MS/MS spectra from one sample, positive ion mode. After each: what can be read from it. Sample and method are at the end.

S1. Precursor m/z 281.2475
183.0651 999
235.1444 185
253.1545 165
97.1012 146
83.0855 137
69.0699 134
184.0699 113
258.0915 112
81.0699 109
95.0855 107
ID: Ion formula probably C18H33O2+. This scan alone may not settle the call. Much of the strong signal is not assigned to this ion. It comes off at 196 s.

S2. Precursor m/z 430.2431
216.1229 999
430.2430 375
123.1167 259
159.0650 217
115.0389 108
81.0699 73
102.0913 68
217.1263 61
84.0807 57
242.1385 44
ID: [M+H]+ of C21H35NO8, probably COC(=O)CCC(=O)OCCN1C(C)(C)CC(OC(=O)CCC(=O)OC)CC1(C)C. Class: Carboxylic acids and derivatives. It comes off at 197 s.
Assigned peaks: 430.2430 = C21H36NO8+ precursor; 242.1385 = C12H20NO4+ (C9H16O4 lost); 216.1229 = C10H18NO4+; 159.0650 = C7H11O4+ (*CCOC(=O)CCC(=O)OC); 123.1167 = C9H15+; 115.0389 = C5H7O3+ (*C(=O)CCC(=O)OC); 102.0913 = C5H12NO+; 84.0807 = C5H10N+ tetrahydropyridinium (piperidine type); 81.0699 = C6H9+
Ranked candidates for C21H35NO8 [M+H]+: COC(=O)CCC(=O)OCCN1C(C)(C)CC(OC(=O)CCC(=O)OC)CC1(C)C (0.78); none of these (0.22)

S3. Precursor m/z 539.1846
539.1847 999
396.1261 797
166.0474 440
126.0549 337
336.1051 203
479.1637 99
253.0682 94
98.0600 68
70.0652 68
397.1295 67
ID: Ion formula probably C22H32N2NaO12+. It comes off at 200 s.
Assigned peaks: 539.1847 = C22H32N2NaO12+ precursor; 479.1637 = C20H28N2NaO10+ (C2H4O2 lost); 396.1261 = C16H23NNaO9+ (C6H9NO3 lost); 336.1051 = C14H19NNaO7+; 253.0682 = C10H14NaO6+; 166.0474 = C6H9NNaO3+; 126.0549 = C6H8NO2+; 98.0600 = C5H8NO+; 70.0652 = C4H8N+
Ranked candidates for C22H32N2O12 [M+Na]+: CC(=O)OC(COC(=O)CN1CCCC1=O)C(O)C(O)C(COC(=O)CN1CCCC1=O)OC(C)=O (in silico) (0.04); CC(=O)OCC(OC(=O)CN1CCCC1=O)C(O)C(O)C(COC(C)=O)OC(=O)CN1CCCC1=O (in silico) (0.04); CC(=O)OCC(OC(=O)C1CCCN1C=O)C(O)C(O)C(COC(C)=O)OC(=O)C1CCCN1C=O (in silico) (0.03); none of these (0.89)

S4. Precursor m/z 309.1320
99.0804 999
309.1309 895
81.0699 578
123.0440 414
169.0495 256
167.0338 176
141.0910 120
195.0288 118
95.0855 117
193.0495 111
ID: Small ions: 169.0495 C8H9O4+, 141.0910 C8H13O2+, 123.0440 C7H7O2+, 99.0804 C6H11O+, 95.0855 C7H11+, 81.0699 C6H9+. No confident formula. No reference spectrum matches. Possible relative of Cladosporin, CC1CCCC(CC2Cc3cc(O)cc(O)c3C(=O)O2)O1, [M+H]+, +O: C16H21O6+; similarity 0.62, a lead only. It comes off at 201 s.

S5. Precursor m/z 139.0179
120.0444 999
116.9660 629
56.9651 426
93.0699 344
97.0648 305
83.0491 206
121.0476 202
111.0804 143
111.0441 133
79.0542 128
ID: No confident formula. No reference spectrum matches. It comes off at 202 s.

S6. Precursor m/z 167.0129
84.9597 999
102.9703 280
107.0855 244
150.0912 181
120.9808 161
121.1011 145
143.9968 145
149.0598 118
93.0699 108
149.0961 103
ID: Probably not a sample metabolite as such: calcium adduct ion, CaC5H7N2O2+. It comes off at 205 s.

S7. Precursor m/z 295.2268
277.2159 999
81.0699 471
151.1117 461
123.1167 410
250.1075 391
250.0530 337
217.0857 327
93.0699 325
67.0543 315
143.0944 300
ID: Neutral losses: H2O to 277.2159. Small ions: 151.1117 C10H15O+, 123.1167 C9H15+, 93.0699 C7H9+, 81.0699 C6H9+, 67.0543 C5H7+. No confident formula. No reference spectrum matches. It comes off at 208 s.

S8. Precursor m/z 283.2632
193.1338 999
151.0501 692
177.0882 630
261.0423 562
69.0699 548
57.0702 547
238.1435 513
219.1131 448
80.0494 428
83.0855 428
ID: Small ions: 83.0855 C6H11+, 80.0494 C5H6N+, 69.0699 C5H9+, 57.0702 C4H9+. No confident formula. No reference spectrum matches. It comes off at 208 s.

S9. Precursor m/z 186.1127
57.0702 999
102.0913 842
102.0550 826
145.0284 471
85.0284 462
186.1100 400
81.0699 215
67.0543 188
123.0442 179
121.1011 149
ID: Likely formula C9H15NO3 ([M+H]+, ion C9H16NO3+). It comes off at 214 s.
Assigned peaks: 123.0442 = C7H7O2+ (C2H9NO lost); 102.0913 = C5H12NO+ (C4H4O2 lost); 102.0550 = C4H8NO2+ (C5H8O lost); 85.0284 = C4H5O2+ (C5H11NO lost); 81.0699 = C6H9+ (C3H7NO3 lost); 67.0543 = C5H7+ (C4H9NO3 lost); 57.0702 = C4H9+ (C5H7NO3 lost)

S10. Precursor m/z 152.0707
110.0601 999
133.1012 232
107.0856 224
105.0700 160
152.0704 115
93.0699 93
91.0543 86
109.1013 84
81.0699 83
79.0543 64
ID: Likely formula C8H9NO2 ([M+H]+, ion C8H10NO2+). It comes off at 217 s.
Assigned peaks: 152.0704 = C8H10NO2+ precursor; 110.0601 = C6H8NO+ (C2H2O lost); 93.0699 = C7H9+ (CHNO2 lost); 91.0543 = C7H7+ (CH3NO2 lost); 81.0699 = C6H9+ (C2HNO2 lost); 79.0543 = C6H7+ (C2H3NO2 lost)
Ranked candidates for C8H9NO2 [M+H]+: Acetaminophen, CC(=O)Nc1ccc(O)cc1 (0.49); 3-Acetamidophenol, CC(=O)Nc1cccc(O)c1 (0.13); N-(6-oxocyclohexa-1,4-dien-1-yl)acetamide, CC(=O)NC1=CCC=CC1=O (0.03); none of these (0.35)

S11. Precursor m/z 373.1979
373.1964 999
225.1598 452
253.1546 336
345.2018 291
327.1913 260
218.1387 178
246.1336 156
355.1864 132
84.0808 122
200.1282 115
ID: Ion formula probably C17H29N2O7+. This scan alone may not settle the call. It comes off at 220 s.
Assigned peaks: 373.1964 = C17H29N2O7+ precursor; 355.1864 = C17H27N2O6+ (H2O lost); 345.2018 = C16H29N2O6+ (CO lost); 327.1913 = C16H27N2O5+ (CH2O2 lost); 253.1546 = C13H21N2O3+ (C4H8O4 lost); 246.1336 = C11H20NO5+ (C6H9NO2 lost); 225.1598 = C12H21N2O2+ (C5H8O5 lost); 218.1387 = C10H20NO4+ (C7H9NO3 lost); 200.1282 = C10H18NO3+ (C7H11NO4 lost); 84.0808 = C5H10N+

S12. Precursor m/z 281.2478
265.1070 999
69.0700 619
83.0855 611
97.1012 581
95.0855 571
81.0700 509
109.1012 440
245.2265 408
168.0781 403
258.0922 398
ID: Composition C18H33O2+; not identified further. Class: Fatty Acyls. It comes off at 222 s.
Assigned peaks: 245.2265 = C18H29+ (2 H2O lost); 109.1012 = C8H13+ (C10H20O2 lost); 97.1012 = C7H13+ (C11H20O2 lost); 95.0855 = C7H11+ (C11H22O2 lost); 83.0855 = C6H11+ (C12H22O2 lost); 81.0700 = C6H9+; 69.0700 = C5H9+

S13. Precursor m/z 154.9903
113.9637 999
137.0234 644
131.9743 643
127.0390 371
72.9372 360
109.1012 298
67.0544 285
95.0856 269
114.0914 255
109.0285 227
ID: Probably not a sample metabolite as such: iron adduct ion, FeC4H7N2O+. It comes off at 223 s.

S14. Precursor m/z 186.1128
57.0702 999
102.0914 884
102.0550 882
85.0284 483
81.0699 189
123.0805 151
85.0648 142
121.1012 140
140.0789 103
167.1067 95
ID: Likely formula C9H15NO3 ([M+H]+, ion C9H16NO3+). It comes off at 225 s.
Assigned peaks: 123.0805 = C8H11O+ (CH5NO2 lost); 102.0914 = C5H12NO+ (C4H4O2 lost); 102.0550 = C4H8NO2+ (C5H8O lost); 85.0648 = C5H9O+ (C4H7NO2 lost); 85.0284 = C4H5O2+ (C5H11NO lost); 81.0699 = C6H9+ (C3H7NO3 lost); 57.0702 = C4H9+ (C5H7NO3 lost)
Ranked candidates for C9H15NO3 [M+H]+: CC(=O)CC(=O)NC(=O)CC(C)C (in silico) (0.07); 2-methyl-N-(3-oxobutanoyl)butanamide, CCC(C)C(=O)NC(=O)CC(C)=O (0.06); N-(3-oxobutanoyl)pentanamide, CCCCC(=O)NC(=O)CC(C)=O (0.04); none of these (0.83)

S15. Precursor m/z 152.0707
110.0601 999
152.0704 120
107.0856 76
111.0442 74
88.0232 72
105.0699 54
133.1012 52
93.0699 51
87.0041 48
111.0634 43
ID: Tentatively Acetaminophen, CC(=O)Nc1ccc(O)cc1 (C8H9NO2, [M+H]+). It comes off at 228 s.
Assigned peaks: 152.0704 = C8H10NO2+ precursor; 111.0442 = C6H7O2+ (C2H3N lost); 110.0601 = C6H8NO+ (C2H2O lost); 93.0699 = C7H9+ (CHNO2 lost)
Ranked candidates for C8H9NO2 [M+H]+: Acetaminophen, CC(=O)Nc1ccc(O)cc1 (0.50); 3-Acetamidophenol, CC(=O)Nc1cccc(O)c1 (0.13); N-(6-oxocyclohexa-1,4-dien-1-yl)acetamide, CC(=O)NC1=CCC=CC1=O (0.03); none of these (0.34)

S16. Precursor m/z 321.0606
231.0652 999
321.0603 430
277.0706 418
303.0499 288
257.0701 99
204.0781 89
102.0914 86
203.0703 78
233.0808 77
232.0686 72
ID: Tentatively alternarian acid, COc1cc(O)c(C(=O)O)c(-c2c(C)cc(C(=O)O)oc2=O)c1 or a related isomer (C15H12O8, [M+H]+). It comes off at 229 s.
Assigned peaks: 321.0603 = C15H13O8+ precursor; 303.0499 = C15H11O7+ (H2O lost); 277.0706 = C14H13O6+ (CO2 lost); 233.0808 = C13H13O4+ (C2O4 lost); 231.0652 = C13H11O4+ (C2H2O4 lost); 203.0703 = C12H11O3+ (C3H2O5 lost)
Ranked candidates for C15H12O8 [M+H]+: alternarian acid, COc1cc(O)c(C(=O)O)c(-c2c(C)cc(C(=O)O)oc2=O)c1 (0.10); Alternatain B, COc1cc(O)c(C(=O)O)c(-c2cc(=O)oc(C(=O)O)c2C)c1 (0.05); none of these (0.85)

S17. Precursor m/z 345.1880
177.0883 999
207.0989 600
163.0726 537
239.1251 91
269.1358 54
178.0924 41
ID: Ion formula probably C15H30NaO7+. This ion alone may not settle the call. It comes off at 230 s.
Assigned peaks: 269.1358 = C12H22NaO5+ (C3H8O2 lost); 239.1251 = C11H20NaO4+ (C4H10O3 lost)

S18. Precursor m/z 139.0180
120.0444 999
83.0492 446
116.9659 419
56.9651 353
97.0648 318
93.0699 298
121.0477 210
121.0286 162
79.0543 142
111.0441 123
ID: Probably not a sample metabolite as such: calcium adduct ion, CaC4H7N2O+. This scan alone may not settle the call. It comes off at 230 s.

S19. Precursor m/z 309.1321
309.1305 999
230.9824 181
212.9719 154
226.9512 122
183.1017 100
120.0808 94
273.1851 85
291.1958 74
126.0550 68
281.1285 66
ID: Small ions: 126.0550 C6H8NO2+, 120.0808 C8H10N+. Commonly read as 120.0808 (phenylalanine immonium), though other structures fit. No confident formula. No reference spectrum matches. It comes off at 236 s.

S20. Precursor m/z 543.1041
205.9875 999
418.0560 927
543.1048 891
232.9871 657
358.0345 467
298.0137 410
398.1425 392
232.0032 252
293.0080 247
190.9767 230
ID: No confident formula. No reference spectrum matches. It comes off at 243 s.

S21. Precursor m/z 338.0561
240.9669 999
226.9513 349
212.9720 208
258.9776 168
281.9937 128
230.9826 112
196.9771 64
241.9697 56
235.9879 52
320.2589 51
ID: Likely inorganic or metal-containing ion. It comes off at 246 s.

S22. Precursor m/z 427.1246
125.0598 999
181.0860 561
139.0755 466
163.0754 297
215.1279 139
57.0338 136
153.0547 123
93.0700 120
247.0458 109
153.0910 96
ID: Ion formula probably C20H27O6S2+. This ion alone may not settle the call. It comes off at 246 s.
Assigned peaks: 247.0458 = C10H15O3S2+ (C10H12O3 lost); 215.1279 = C11H19O4+; 181.0860 = C10H13O3+; 163.0754 = C10H11O2+; 153.0910 = C9H13O2+; 153.0547 = C8H9O3+; 139.0755 = C8H11O2+; 125.0598 = C7H9O2+; 93.0700 = C7H9+; 57.0338 = C3H5O+

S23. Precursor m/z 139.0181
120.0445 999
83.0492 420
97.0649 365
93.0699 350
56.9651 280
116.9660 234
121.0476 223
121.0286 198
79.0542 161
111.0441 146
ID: Probably not a sample metabolite as such: calcium adduct ion, CaC4H7N2O+. This scan alone may not settle the call. It comes off at 247 s.

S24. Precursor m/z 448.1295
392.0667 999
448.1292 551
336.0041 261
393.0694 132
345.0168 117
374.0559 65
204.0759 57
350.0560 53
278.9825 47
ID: Likely metal adduct ion. It comes off at 249 s.

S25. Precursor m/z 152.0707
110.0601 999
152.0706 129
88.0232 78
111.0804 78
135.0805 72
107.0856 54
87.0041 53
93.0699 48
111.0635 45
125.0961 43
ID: Likely formula C8H9NO2 ([M+H]+, ion C8H10NO2+). It comes off at 251 s.
Assigned peaks: 152.0706 = C8H10NO2+ precursor; 110.0601 = C6H8NO+ (C2H2O lost); 93.0699 = C7H9+ (CHNO2 lost)
Ranked candidates for C8H9NO2 [M+H]+: Acetaminophen, CC(=O)Nc1ccc(O)cc1 (0.36); 3-Acetamidophenol, CC(=O)Nc1cccc(O)c1 (0.07); none of these (0.57)

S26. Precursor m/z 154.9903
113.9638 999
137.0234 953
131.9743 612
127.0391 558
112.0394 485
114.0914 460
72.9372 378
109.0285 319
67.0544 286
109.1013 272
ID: Probably not a sample metabolite as such: iron adduct ion, FeC4H7N2O+. It comes off at 252 s.

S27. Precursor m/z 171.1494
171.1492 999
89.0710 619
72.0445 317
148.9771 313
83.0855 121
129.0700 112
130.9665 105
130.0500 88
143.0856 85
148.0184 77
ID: Likely formula C9H18N2O ([M+H]+, ion C9H19N2O+). It comes off at 254 s.
Assigned peaks: 171.1492 = C9H19N2O+ precursor; 89.0710 = C3H9N2O+ (C6H10 lost); 83.0855 = C6H11+ (C3H8N2O lost); 72.0445 = C3H6NO+ (C6H13N lost)

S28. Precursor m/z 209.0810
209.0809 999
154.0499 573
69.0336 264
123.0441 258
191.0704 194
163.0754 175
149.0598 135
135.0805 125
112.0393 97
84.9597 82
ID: Composition C11H13O4+; not identified further. It comes off at 255 s.
Assigned peaks: 209.0809 = C11H13O4+ precursor; 191.0704 = C11H11O3+ (H2O lost); 163.0754 = C10H11O2+ (CH2O2 lost); 149.0598 = C9H9O2+ (C2H4O2 lost); 135.0805 = C9H11O+ (C2H2O3 lost); 123.0441 = C7H7O2+ (C4H6O2 lost); 69.0336 = C4H5O+ (C7H8O3 lost)

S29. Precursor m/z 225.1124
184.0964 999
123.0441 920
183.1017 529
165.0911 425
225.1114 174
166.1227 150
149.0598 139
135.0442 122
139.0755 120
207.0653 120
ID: Likely formula C12H16O4 ([M+H]+, ion C12H17O4+). It comes off at 255 s.
Assigned peaks: 225.1114 = C12H17O4+ precursor; 183.1017 = C10H15O3+ (C2H2O lost); 165.0911 = C10H13O2+ (C2H4O2 lost); 149.0598 = C9H9O2+ (C3H8O2 lost); 139.0755 = C8H11O2+ (C4H6O2 lost); 135.0442 = C8H7O2+ (C4H10O2 lost); 123.0441 = C7H7O2+ (C5H10O2 lost)

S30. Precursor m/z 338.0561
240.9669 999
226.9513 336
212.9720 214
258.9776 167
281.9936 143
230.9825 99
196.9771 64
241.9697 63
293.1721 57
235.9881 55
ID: Likely inorganic or metal-containing ion. It comes off at 259 s.

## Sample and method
Sample origin: Alternaria
Instrument: Q Exactive
This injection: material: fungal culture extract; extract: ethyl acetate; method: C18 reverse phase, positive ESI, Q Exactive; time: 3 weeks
Data set: Chemical and Genetic Fungal Diversity
Keywords: LCMS, ALTERNARIA
